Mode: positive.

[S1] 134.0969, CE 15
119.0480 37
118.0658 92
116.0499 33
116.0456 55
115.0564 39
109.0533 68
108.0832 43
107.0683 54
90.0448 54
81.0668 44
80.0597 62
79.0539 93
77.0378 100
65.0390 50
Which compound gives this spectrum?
Likely formula C9H11N ([M+H]+, ion C9H12N+). Much of the strong signal is not assigned to this ion. It comes off at 2.3 min.

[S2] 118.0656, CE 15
118.0667 100 precursor
118.0627 57
104.0582 9
103.0524 10
95.0510 14
92.0593 6
92.0494 20 C6H6N+ loss of C2H2
91.0540 9 C7H7+ loss of HCN
78.0421 12
77.0396 70 C6H5+ loss of C2H3N
Identity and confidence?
Ion formula probably C8H8N+. It comes off at 2.3 min.

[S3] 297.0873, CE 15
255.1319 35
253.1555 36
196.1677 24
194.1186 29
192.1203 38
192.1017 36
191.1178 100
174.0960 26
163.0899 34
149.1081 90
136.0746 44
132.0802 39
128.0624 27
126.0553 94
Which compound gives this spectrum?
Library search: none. No formula scored well. It comes off at 2.4 min.

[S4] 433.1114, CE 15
305.1129 7
258.0867 8
258.0793 9
257.0814 100 C15H13O4+
230.0107 7
163.0407 16
163.0355 16
137.0236 13 C7H5O3+
135.0437 16 C8H7O2+
123.0454 39 C7H7O2+
123.0423 18
107.0499 25 C7H7O+
95.0504 16 C6H7O+
91.0570 7
Best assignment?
Ion formula probably C21H21O10+. It comes off at 2.4 min.

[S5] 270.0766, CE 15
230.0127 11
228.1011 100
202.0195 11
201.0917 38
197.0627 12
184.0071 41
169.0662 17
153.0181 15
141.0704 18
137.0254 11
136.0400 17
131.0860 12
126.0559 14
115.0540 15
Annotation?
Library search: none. No formula scored well. Low-mass fragments fit 141.0704 C11H9+, 131.0860 C10H11+. It comes off at 2.5 min.

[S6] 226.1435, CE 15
191.1063 42 C12H15O2+ loss of H2O + NH3
150.0996 23
149.0962 59 C10H13O+ loss of C2H7NO2
131.0861 100 C10H11+ loss of C2H9NO3
123.0822 21
119.0850 34 C9H11+
117.0692 28 C9H9+
109.1017 47 C8H13+
107.0856 36 C8H11+
105.0692 26 C8H9+
93.0722 27
91.0554 75 C7H7+
81.0714 23 C6H9+
79.0556 22 C6H7+
Best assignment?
Ion formula probably C12H20NO3+. It comes off at 2.5 min.

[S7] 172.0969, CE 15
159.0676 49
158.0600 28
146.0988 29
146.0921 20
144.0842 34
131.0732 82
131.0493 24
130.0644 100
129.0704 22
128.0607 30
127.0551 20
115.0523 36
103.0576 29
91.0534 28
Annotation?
Ion formula probably C8H14NO3+. Much of the strong signal is not assigned to this ion. It comes off at 2.5 min.

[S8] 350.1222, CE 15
175.0946 11
174.0916 100 C11H12NO+
What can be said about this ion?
Likely formula C17H19NO7 ([M+H]+, ion C17H20NO7+). It comes off at 2.6 min.

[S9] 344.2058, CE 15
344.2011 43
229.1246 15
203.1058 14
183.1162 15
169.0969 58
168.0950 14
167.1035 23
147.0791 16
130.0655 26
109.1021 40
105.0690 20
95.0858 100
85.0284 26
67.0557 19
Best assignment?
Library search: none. No formula scored well. Low-mass fragments fit 130.0655 C9H8N+, 109.1021 C8H13+, 95.0858 C7H11+, 85.0284 C4H5O2+, 67.0557 C5H7+. Commonly read as 130.0655 (indole methylene), though other structures fit. It comes off at 2.7 min.

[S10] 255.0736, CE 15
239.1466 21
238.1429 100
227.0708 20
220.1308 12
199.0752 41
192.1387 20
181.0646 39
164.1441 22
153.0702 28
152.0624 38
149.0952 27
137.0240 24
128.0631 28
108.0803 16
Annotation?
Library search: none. No formula scored well. It comes off at 2.7 min.

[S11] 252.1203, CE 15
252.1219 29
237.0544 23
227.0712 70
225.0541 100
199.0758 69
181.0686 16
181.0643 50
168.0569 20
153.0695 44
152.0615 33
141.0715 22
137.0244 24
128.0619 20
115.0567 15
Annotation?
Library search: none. No formula scored well. It comes off at 2.7 min.

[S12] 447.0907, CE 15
274.0784 11
273.0753 100 C15H13O5+
255.0649 23 C15H11O4+
227.0699 17 C14H11O3+
225.0544 7 C14H9O3+
179.0340 26 C9H7O4+
153.0184 11 C7H5O4+
151.0393 16 C8H7O3+
123.0446 34 C7H7O2+
107.0497 13 C7H7O+
95.0497 9 C6H7O+
Best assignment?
Ion formula probably C21H19O11+. It comes off at 2.8 min.

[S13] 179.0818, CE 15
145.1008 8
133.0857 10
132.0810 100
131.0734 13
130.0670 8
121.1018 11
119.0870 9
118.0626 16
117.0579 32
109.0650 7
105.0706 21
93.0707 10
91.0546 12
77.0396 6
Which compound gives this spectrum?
Ion formula probably C9H11N2O2+. It comes off at 2.8 min.

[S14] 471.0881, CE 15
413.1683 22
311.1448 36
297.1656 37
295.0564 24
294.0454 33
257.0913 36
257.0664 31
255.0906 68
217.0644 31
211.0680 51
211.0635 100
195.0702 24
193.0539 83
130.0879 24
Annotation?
Ion formula probably C21H20NaO11+. Another ion of the same compound would help confirm this. Much of the strong signal is not assigned to this ion. It comes off at 2.8 min.

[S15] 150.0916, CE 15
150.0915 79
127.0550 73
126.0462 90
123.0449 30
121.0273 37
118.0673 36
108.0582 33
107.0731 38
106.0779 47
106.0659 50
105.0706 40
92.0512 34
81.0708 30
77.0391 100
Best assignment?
Ion formula probably C9H12NO+. Much of the strong signal is not assigned to this ion. It comes off at 2.9 min.

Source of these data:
Instrument: Waters SYNAPT G2-S
